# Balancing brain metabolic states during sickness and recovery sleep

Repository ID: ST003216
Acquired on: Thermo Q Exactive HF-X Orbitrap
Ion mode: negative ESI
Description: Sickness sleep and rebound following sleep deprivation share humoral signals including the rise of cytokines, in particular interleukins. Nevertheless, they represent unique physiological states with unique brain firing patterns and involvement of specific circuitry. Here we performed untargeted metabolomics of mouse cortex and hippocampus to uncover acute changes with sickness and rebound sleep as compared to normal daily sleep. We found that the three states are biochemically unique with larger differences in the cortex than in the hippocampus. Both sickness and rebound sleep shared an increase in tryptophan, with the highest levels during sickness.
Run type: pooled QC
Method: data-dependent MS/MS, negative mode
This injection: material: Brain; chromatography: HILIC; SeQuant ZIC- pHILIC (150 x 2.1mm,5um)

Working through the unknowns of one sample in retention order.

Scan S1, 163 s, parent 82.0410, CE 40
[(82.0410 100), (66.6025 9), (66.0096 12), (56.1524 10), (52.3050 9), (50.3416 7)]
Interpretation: The ion is C3H4N3-. This scan alone may not settle the call.

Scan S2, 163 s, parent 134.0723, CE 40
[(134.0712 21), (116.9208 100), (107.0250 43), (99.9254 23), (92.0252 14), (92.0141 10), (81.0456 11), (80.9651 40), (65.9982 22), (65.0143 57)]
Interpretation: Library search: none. Formula: undetermined. The spectrum may be mixed.

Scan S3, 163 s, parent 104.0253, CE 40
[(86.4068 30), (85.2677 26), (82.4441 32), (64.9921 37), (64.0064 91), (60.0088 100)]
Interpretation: Likely formula C5H3N3 ([M-H]-, ion C5H2N3-). Some main peaks are unassigned, so the spectrum may be mixed.
